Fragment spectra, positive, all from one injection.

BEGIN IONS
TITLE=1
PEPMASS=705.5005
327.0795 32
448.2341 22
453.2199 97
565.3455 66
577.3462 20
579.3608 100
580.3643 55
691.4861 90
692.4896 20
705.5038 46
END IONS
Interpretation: Best ion formula, uncertain: C45H70O4P+. A better scan would help confirm this. It comes off at 11.0 min.
Candidates for C45H69O4P [M+H]+, with the chance of each: tris(2-nonylphenyl) phosphate, CCCCCCCCCc1ccccc1OP(=O)(Oc1ccccc1CCCCCCCCC)Oc1ccccc1CCCCCCCCC (0.15) | tris(4-nonylphenyl) phosphate, CCCCCCCCCc1ccc(OP(=O)(Oc2ccc(CCCCCCCCC)cc2)Oc2ccc(CCCCCCCCC)cc2)cc1 (0.04) | none of these (0.81)
Assigned peaks: 453.2199 C27H34O4P+ | 565.3455 C35H50O4P+ | 577.3462 C36H50O4P+ | 579.3608 C36H52O4P+ | 580.3643 C36H53O4P+• | 691.4861 C44H68O4P+ (loss of CH2) | 705.5038 C45H70O4P+ precursor

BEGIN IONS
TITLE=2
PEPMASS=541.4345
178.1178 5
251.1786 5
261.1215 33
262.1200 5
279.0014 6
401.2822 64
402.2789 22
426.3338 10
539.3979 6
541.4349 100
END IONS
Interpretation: Best ion formula, uncertain: C30H63NaO4P+. A better scan would help confirm this. It comes off at 11.1 min.

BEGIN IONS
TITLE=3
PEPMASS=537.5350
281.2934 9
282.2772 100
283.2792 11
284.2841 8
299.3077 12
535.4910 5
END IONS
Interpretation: Composition C34H69N2O2+; not identified further. A better scan would help confirm this. It comes off at 11.4 min.

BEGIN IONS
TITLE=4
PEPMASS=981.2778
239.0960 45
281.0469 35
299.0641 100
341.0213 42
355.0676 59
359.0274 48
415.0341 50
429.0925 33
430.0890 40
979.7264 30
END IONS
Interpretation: Reads as siloxane background ion. A better scan would help confirm this. It comes off at 11.5 min.

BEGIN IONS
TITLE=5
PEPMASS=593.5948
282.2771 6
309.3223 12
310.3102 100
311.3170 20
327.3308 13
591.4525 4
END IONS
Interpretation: C38H77N2O2+; most likely C38H76N2O2 as [M+H]+. No structure assigned. A better scan would help confirm this. It comes off at 11.6 min.
Candidates for C38H76N2O2 [M+H]+, with the chance of each: CCCCCCCCCCCCCCCCCC(=O)NCCNC(=O)CCCCCCCCCCCCCCCCC (0.35) | CC(C)CCCCCCCCCCCCCCC(=O)NCCNC(=O)CCCCCCCCCCCCCCC(C)C (0.04) | none of these (0.61)
Assigned peaks: 310.3102 C20H40NO+

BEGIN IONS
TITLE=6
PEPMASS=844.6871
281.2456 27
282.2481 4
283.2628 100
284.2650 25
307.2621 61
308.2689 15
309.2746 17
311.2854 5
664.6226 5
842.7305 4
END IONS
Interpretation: Best ion formula, uncertain: C48H94NO10+. A better scan would help confirm this. It comes off at 11.7 min.
Assigned peaks: 283.2628 C18H35O2+ | 307.2621 C20H35O2+ | 664.6226 C42H82NO4+

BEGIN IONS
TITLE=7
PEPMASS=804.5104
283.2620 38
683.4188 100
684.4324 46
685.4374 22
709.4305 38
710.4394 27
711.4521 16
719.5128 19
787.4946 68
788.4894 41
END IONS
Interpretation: Best ion formula, uncertain: C41H74NO14+. Another ion of the same compound would help confirm this. It comes off at 11.8 min.
Assigned peaks: 283.2620 C18H35O2+ | 683.4188 C33H63O14+ | 684.4324 C36H62NO11+ | 711.4521 C35H67O14+ (loss of C6H7N) | 788.4894 C41H72O14+•

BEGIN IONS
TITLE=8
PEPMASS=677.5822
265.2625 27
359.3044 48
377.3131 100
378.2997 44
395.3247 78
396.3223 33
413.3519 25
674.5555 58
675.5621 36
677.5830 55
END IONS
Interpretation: Composition C41H77N2O5+; not identified further. A better scan would help confirm this. It comes off at 11.9 min.

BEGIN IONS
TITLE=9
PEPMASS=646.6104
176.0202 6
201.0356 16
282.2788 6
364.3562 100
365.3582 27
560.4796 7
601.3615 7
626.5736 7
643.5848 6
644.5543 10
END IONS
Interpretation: Best ion formula, uncertain: C42H80NO3+. A better scan would help confirm this. It comes off at 11.9 min.
Assigned peaks: 282.2788 C18H36NO+ | 364.3562 C24H46NO+

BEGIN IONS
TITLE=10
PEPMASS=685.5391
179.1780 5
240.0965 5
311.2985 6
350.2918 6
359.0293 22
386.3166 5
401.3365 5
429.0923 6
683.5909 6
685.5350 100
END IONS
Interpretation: Best ion formula, uncertain: C41H74NaO6+. Another ion of the same compound would help confirm this. It comes off at 11.9 min.

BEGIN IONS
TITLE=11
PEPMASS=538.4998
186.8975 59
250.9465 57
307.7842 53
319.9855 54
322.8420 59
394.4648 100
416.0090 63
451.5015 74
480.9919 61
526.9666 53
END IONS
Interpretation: Reads as inorganic or metal-containing ion. It comes off at 12.3 min.

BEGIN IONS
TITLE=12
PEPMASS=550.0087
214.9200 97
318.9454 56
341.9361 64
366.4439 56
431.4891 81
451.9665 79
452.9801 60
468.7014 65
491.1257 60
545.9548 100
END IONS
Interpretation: Reads as inorganic or metal-containing ion. It comes off at 12.3 min.

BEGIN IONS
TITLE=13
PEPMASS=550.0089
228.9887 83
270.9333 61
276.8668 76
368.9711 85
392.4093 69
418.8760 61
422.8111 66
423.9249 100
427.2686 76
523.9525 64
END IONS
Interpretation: Reads as inorganic or metal-containing ion. It comes off at 13.3 min.

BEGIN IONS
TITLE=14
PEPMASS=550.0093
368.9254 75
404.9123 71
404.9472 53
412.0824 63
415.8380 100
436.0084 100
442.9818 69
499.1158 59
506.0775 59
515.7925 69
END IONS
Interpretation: Reads as inorganic or metal-containing ion. It comes off at 13.8 min.

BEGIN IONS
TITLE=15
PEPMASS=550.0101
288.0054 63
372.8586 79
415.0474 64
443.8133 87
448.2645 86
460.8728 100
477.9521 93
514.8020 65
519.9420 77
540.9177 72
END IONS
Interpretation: Reads as inorganic or metal-containing ion. It comes off at 13.9 min.

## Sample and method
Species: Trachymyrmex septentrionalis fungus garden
Mass spectrometer: maXis
Study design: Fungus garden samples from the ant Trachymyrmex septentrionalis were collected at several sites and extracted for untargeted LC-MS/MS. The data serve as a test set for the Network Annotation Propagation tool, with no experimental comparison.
Extract: dichloromethane/methanol
Method: C18 reversed phase, ESI, maXis Q-TOF
Material: fungus garden
Project: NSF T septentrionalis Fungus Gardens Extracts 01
